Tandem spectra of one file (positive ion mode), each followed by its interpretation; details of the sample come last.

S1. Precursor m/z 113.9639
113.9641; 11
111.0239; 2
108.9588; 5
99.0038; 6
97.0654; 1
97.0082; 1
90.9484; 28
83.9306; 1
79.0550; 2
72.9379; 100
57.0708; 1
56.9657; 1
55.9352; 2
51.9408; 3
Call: Probably not a sample metabolite as such: iron adduct ion, FeC2H4NO+. Confidence 0.97.

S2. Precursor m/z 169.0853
169.0861; 24 (precursor)
159.0135; 8
154.9420; 4
151.0755; 6 (C9H11O2+ (loss of H2O))
144.9977; 6
130.9819; 8
127.0758; 13 (C7H11O2+ (loss of C2H2O))
123.0808; 60 (C8H11O+ (loss of CH2O2))
120.9809; 4
116.9666; 10
111.0445; 21 (C6H7O2+ (loss of C3H6O))
109.0653; 100 (C7H9O+ (loss of C2H4O2))
102.9708; 4
99.0810; 4 (C6H11O+ (loss of C3H2O2))
84.9604; 31
81.0706; 32 (C6H9+ (loss of C3H4O3))
79.0548; 7 (C6H7+ (loss of C3H6O3))
56.9657; 17
Call: Ion C9H13O3+, likely [M+H]+ of C9H12O3; structure open. Confidence 0.90.
Chance of each structure for C9H12O3 [M+H]+: 18% 3-methyl-2-(3-oxobutyl)-2H-furan-5-one, CC(=O)CCC1OC(=O)C=C1C; 14% 3,5-dimethyl-5-(2-oxopropyl)furan-2-one, CC(=O)CC1(C)C=C(C)C(=O)O1; 7% CC(=O)CCC1=C(C)COC1=O (in silico); 3% CC(=O)CC1OC(=O)C(C)=C1C (in silico); 58% something else

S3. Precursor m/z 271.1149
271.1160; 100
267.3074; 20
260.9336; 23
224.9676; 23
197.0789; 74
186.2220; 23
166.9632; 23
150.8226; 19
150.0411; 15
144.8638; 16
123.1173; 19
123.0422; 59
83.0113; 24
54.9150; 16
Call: Best ion formula, uncertain: C11H20NaO6+. This spectrum alone may not be enough to confirm it.

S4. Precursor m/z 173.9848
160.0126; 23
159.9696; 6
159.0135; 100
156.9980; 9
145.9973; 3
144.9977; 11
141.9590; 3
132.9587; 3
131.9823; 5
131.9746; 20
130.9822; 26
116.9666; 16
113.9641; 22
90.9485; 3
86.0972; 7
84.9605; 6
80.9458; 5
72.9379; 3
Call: Reads as inorganic or metal-containing ion. Confidence 0.80.

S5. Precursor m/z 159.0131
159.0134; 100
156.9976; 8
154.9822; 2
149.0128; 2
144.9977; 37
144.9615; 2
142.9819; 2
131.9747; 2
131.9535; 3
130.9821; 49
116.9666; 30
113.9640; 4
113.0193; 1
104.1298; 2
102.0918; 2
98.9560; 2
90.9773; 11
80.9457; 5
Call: Reads as inorganic or metal-containing ion. Confidence 0.80.

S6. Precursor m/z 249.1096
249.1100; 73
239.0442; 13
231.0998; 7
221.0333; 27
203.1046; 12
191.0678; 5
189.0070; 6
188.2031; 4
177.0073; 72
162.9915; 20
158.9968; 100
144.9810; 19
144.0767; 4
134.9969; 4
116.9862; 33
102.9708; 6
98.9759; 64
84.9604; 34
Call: Best ion formula, uncertain: C12H18NaO4+. This spectrum alone may not be enough to confirm it. Some main peaks are unassigned, so the spectrum may be mixed.

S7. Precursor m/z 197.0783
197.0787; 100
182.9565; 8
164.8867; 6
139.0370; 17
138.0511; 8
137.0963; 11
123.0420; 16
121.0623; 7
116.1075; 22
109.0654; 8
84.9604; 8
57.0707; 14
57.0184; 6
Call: Best ion formula, uncertain: C8H14NaO4+. This spectrum alone may not be enough to confirm it.

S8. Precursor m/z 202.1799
202.1805; 100 (precursor)
180.9548; 1
177.0074; 2
171.0233; 1
163.0351; 2
158.9968; 2
157.0175; 1
146.1180; 1
134.9968; 3
123.1172; 2 (C9H15+ (loss of C2H9NO2))
116.9863; 5
102.0919; 46 (C5H12NO+ (loss of C6H12O))
98.9759; 6
86.0972; 1
85.0654; 1
84.9604; 3
84.0815; 1
62.0609; 13 (C2H8NO+ (loss of C9H16O))
Call: [M+H]+ of C11H23NO2, probably 4-Hydroxy-1-(2-hydroxyethyl)-2,2,6,6-tetramethylpiperidine, CC1(C)CC(O)CC(C)(C)N1CCO. Confidence 0.76.
Chance of each structure for C11H23NO2 [M+H]+: 76% 4-Hydroxy-1-(2-hydroxyethyl)-2,2,6,6-tetramethylpiperidine, CC1(C)CC(O)CC(C)(C)N1CCO; 4% 1-(2-hydroxyethyl)-2,2,5,6-tetramethylpiperidin-4-ol, CC1C(O)CC(C)(C)N(CCO)C1C; 4% 1-(2-hydroxyethyl)-2,2,5,5-tetramethylpiperidin-4-ol, CC1(C)CN(CCO)C(C)(C)CC1O; 16% something else

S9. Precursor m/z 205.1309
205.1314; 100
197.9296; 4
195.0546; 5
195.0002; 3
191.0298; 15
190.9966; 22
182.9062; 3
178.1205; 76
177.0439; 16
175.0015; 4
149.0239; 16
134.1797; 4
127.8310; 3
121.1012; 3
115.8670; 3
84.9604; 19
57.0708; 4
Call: Best ion formula, uncertain: C10H18N2NaO+.

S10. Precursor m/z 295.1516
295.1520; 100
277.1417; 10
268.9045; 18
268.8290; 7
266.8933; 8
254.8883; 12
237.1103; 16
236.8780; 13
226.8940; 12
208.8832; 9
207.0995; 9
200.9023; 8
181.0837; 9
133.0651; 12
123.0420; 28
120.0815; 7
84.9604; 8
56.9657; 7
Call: Mass differences fit H2O to 277.1417.

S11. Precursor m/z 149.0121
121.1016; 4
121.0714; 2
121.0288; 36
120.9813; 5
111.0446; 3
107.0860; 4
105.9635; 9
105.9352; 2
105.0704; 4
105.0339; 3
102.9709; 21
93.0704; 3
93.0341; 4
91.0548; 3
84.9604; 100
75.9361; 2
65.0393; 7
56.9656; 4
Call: Mass differences fit C2H6O to 102.9709.

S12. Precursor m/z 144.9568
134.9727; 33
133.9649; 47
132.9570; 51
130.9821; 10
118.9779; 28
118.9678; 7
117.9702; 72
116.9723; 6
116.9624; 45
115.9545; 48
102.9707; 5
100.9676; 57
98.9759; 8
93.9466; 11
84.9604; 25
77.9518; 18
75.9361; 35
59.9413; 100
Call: Reads as inorganic or metal-containing ion. Confidence 0.80.

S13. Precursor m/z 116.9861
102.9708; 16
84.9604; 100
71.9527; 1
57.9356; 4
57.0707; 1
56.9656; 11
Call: Reads as inorganic or metal-containing ion. Confidence 0.80.

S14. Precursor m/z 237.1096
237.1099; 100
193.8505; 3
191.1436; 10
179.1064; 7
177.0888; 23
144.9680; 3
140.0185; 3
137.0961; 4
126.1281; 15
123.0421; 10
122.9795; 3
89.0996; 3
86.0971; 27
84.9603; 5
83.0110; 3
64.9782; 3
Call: Mass differences fit C2H4O2 to 177.0888.

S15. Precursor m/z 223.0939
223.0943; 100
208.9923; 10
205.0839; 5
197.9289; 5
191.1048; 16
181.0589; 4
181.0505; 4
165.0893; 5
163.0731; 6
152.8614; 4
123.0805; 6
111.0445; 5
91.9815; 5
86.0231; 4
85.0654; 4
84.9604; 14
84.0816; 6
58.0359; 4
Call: Mass differences fit H2O to 205.0839, C2H4O2 to 163.0731. Low-mass fragments fit 111.0445 C6H7O2+, 85.0654 C5H9O+.

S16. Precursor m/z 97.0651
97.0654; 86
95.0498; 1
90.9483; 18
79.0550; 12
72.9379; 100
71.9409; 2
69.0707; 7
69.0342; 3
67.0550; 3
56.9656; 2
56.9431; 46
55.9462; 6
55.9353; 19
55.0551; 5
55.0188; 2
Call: Best ion formula, uncertain: C6H9O+. This spectrum alone may not be enough to confirm it. Some main peaks are unassigned, so the spectrum may be mixed.

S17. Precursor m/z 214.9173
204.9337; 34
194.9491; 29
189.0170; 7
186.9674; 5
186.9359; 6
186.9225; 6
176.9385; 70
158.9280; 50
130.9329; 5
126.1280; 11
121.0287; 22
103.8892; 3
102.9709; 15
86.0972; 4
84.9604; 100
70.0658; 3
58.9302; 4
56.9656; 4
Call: Reads as inorganic or metal-containing ion. Confidence 0.80.

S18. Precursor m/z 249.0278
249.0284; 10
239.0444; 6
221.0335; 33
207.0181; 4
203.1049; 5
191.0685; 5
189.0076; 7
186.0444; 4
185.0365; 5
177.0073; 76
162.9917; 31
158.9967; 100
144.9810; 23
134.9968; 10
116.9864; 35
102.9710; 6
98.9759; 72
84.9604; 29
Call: Probably not a sample metabolite as such: calcium adduct ion, CaC7H13O7+. Confidence 0.92.

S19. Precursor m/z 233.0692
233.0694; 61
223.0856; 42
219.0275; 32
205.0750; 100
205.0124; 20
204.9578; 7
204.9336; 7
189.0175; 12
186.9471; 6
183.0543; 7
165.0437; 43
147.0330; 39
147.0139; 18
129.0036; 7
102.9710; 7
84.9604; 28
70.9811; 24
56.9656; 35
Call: Probably not a sample metabolite as such: calcium adduct ion, CaC8H17O5+. Confidence 0.61.

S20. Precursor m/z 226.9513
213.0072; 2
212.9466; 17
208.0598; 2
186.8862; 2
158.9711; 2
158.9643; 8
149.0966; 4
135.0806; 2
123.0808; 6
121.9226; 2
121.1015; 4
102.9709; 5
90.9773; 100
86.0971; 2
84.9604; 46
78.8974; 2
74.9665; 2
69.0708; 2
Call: Reads as inorganic or metal-containing ion. Confidence 0.80.

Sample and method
Instrument: Q Exactive
Preparation in this study: Commercial chemical standards in 96-well plate, positive-mode ESI, Q Exactive Orbitrap LC-MS/MS.
Study design: Chemical standards were run individually in a 96-well plate to build reference MS/MS spectra for a GNPS library (MSMS-Chooser workflow). Each well holds one commercial compound; there is no biological comparison.
Sample: method: positive ESI, Q Exactive Orbitrap; run type: standard; material: RHAMNOSE
Dataset: MSMS-Chooser - GNPS00005
